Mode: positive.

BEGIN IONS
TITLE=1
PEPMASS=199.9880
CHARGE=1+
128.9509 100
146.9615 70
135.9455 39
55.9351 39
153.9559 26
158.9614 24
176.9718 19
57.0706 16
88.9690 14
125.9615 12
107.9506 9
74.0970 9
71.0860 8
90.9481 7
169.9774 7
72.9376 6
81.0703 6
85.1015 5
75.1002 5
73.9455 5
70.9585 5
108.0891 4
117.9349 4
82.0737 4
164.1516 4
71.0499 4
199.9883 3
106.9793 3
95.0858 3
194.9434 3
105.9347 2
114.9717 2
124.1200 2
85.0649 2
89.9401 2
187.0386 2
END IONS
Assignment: Reads as inorganic or metal-containing ion. Eluted at 7.9 min.

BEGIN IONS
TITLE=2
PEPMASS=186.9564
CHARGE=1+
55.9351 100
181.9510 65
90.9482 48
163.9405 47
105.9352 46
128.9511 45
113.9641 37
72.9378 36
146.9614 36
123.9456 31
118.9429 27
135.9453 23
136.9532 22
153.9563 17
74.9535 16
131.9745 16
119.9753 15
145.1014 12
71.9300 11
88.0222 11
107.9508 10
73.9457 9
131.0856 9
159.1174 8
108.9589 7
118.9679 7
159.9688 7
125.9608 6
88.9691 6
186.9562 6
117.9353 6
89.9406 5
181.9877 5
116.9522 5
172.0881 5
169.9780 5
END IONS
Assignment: Reads as inorganic or metal-containing ion. Eluted at 8.0 min.

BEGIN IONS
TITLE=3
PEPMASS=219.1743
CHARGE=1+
219.1737 100 C15H23O+ precursor
203.1431 43 C14H19O+ (loss of CH4)
121.1012 6 C9H13+ (loss of C6H10O)
159.1174 6 C12H15+ (loss of C3H8O)
133.1009 5 C10H13+ (loss of C5H10O)
119.0857 4 C9H11+ (loss of C6H12O)
173.1329 4 C13H17+ (loss of C2H6O)
173.0960 3
161.0955 3
175.1481 3 C13H19+ (loss of C2H4O)
145.1012 3 C11H13+ (loss of C4H10O)
161.1327 3 C12H17+ (loss of C3H6O)
131.0860 3 C10H11+ (loss of C5H12O)
107.0860 3 C8H11+ (loss of C7H12O)
201.1273 3
159.0807 2
201.0912 2
81.0704 2 C6H9+ (loss of C9H14O)
149.0961 2 C10H13O+ (loss of C5H10)
196.0080 2
57.0707 2 C4H9+ (loss of C11H14O)
201.1630 2
93.0704 2 C7H9+ (loss of C8H14O)
163.0752 2
163.1115 2
69.0704 2
177.0913 2
91.0547 2
83.0496 2
177.1274 2
105.0700 2
172.9921 1
123.0810 1
109.1009 1
155.0855 1
109.0653 1
END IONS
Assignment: Tentatively 3,5-Di-tert-butyl-4-hydroxybenzyl alcohol, CC(C)(C)c1cc(CO)cc(C(C)(C)C)c1O or a related isomer (C15H24O2, [M+H-H2O]+). Class: Benzene and substituted derivatives. Eluted at 8.0 min.
Chance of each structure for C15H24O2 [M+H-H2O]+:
  3,5-Di-tert-butyl-4-hydroxybenzyl alcohol, CC(C)(C)c1cc(CO)cc(C(C)(C)C)c1O (0.31)
  2,6-di-tert-butyl-4-methoxyphenol, COc1cc(C(C)(C)C)c(O)c(C(C)(C)C)c1 (0.03)
  other (0.66)

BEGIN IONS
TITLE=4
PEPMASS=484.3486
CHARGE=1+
101.0602 100 C5H9O2+
74.0971 75
303.3167 11
59.0496 9 C3H7O+
303.3520 6
159.0993 5
269.0396 5
243.0639 4
371.6506 4
END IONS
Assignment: Composition C23H50NO9+; not identified further. A better scan would help confirm this. Eluted at 8.0 min.

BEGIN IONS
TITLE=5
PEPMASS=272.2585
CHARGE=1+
272.2584 100 C16H34NO2+ precursor
104.0710 36 C4H10NO2+ (loss of C12H24)
58.0658 32 C3H8N+
57.0706 14 C4H9+
71.0862 7 C5H11+
85.1017 3 C6H13+ (loss of C10H21NO2)
223.9369 1
68.0626 1
END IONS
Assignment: [M+H]+ of C16H33NO2; probably 2-(Dodecyldimethylammonio)acetate, CCCCCCCCCCCC[N+](C)(C)CC(=O)[O-] or a near isomer. Class: Carboxylic acids and derivatives. Eluted at 8.1 min.
Chance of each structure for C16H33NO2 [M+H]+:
  2-(Dodecyldimethylammonio)acetate, CCCCCCCCCCCC[N+](C)(C)CC(=O)[O-] (0.82)
  other (0.18)

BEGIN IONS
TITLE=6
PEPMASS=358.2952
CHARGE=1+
74.0971 100 C4H12N+
57.0706 11 C4H9+
219.2655 5
137.1073 3
303.3398 2
END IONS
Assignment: Tentative composition C20H40NO4+. Eluted at 8.1 min.

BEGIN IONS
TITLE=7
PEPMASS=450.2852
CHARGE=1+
74.0970 100 C4H12N+
218.7045 18
57.0706 13 C4H9+
139.7457 5
144.9255 5
END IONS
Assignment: Tentative composition C25H40NO6+. A better scan would help confirm this. Eluted at 8.1 min.

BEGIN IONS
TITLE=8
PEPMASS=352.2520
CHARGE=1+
352.2515 100 C17H38NO4S+ precursor
184.0639 26 C5H14NO4S+ (loss of C12H24)
84.0813 13 C5H10N+
166.0533 8 C5H12NO3S+ (loss of C12H26O)
57.0706 7 C4H9+
74.0972 3 C4H12N+
71.0863 3 C5H11+
214.2526 2
86.0969 2 C5H12N+
58.0658 1 C3H8N+
182.0483 1 C5H12NO4S+ (loss of C12H26)
88.0601 1
88.0760 1
303.3441 1
88.0656 1
85.1018 1
76.8938 1
END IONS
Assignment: Composition C17H38NO4S+; not identified further. Eluted at 8.1 min.
Chance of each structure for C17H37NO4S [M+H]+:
  dodecyl-(2-hydroxy-3-sulfopropyl)-dimethylazanium, CCCCCCCCCCCC[N+](C)(C)CC(O)CS(=O)(=O)[O-] (0.30)
  other (0.70)

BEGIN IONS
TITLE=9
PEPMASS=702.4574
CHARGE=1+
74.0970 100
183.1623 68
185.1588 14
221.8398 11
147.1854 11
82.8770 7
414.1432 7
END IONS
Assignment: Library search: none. Ranked ion formulas (unconfirmed): C40H64NO9+ 0.29. Fragments with one fitting formula: 74.0970 C4H12N+. Eluted at 8.1 min.

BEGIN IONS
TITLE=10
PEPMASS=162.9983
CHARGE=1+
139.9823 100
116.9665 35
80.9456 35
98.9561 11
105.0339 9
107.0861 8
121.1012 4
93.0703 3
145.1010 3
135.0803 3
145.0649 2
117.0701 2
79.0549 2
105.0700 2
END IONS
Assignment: Reads as inorganic or metal-containing ion. A better scan would help confirm this. Eluted at 8.2 min.

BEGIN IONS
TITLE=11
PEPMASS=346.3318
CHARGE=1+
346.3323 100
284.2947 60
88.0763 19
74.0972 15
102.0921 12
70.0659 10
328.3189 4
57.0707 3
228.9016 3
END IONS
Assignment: Composition C20H44NO3+; not identified further. Eluted at 8.2 min.

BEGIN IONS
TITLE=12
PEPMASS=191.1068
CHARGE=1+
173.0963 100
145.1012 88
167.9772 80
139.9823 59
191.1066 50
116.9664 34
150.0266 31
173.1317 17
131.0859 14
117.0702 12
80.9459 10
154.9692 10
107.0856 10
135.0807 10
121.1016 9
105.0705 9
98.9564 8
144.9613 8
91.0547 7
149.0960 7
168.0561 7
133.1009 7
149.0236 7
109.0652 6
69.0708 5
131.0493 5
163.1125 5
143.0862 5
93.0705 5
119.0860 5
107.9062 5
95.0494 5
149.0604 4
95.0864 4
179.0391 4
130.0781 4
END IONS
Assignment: Composition C12H15O2+; not identified further. Eluted at 8.2 min.

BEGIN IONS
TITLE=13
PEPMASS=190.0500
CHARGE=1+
149.0235 100 C8H5O3+ (loss of C2H3N)
166.9433 26
107.9064 17
167.0552 12
125.9168 8
113.9640 7
121.0290 7 C7H5O2+ (loss of C3H3NO)
169.0352 5
143.9275 4
149.0451 3
131.9742 3
148.9326 3
END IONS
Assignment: Tentative composition C10H8NO3+. Eluted at 8.2 min.

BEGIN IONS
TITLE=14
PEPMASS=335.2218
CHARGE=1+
271.2054 100
219.1016 59 C13H15O3+ (loss of C7H16O)
173.0962 41 C12H13O+ (loss of C8H18O3)
289.2162 35
121.1013 22 C9H13+
123.1170 15 C9H15+
215.1430 15 C15H19O+ (loss of C5H12O3)
147.1171 14 C11H15+ (loss of C9H16O4)
109.1018 12 C8H13+
243.2114 11 C18H27+ (loss of C2H4O4)
173.1326 10 C13H17+ (loss of C7H14O4)
145.1010 10 C11H13+ (loss of C9H18O4)
175.1118 9 C12H15O+ (loss of C8H16O3)
81.0705 9 C6H9+
317.2113 8 C20H29O3+ (loss of H2O)
105.0701 8 C8H9+
253.1959 8 C19H25+ (loss of CH6O4)
189.1270 8 C13H17O+ (loss of C7H14O3)
119.0860 8 C9H11+
187.1483 7 C14H19+ (loss of C6H12O4)
95.0862 7 C7H11+
107.0859 7 C8H11+
207.1382 7 C13H19O2+ (loss of C7H12O2)
93.0704 7 C7H9+
133.1010 6 C10H13+
69.0704 6 C5H9+
197.1328 6
169.1008 6 C13H13+ (loss of C7H18O4)
271.1730 5
143.0864 5 C11H11+ (loss of C9H20O4)
187.1115 5 C13H15O+ (loss of C7H16O3)
171.1161 5
271.2387 5
174.8350 5
83.0861 5 C6H11+
217.1573 4
END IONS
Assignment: C20H31O4+; most likely C20H30O4 as [M+H]+. No structure assigned. Eluted at 8.2 min.

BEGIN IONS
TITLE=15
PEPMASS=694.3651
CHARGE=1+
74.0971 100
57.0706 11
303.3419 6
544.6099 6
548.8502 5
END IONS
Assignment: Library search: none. Ranked ion formulas (unconfirmed): C32H56NO15+ 0.30. Fragments with one fitting formula: 74.0971 C4H12N+. Eluted at 8.2 min.

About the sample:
Source given for the study: environmental samples
Instrument: Q Exactive HF
Preparation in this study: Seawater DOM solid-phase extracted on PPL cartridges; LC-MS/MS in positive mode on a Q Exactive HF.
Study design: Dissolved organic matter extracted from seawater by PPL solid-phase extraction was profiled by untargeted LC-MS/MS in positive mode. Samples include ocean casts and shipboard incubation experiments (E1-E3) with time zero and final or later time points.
Method: LC-MS/MS positive mode, Q Exactive HF
Setting: ocean cast 36
Material: seawater dissolved organic matter
Extract: PPL solid-phase extraction
Project: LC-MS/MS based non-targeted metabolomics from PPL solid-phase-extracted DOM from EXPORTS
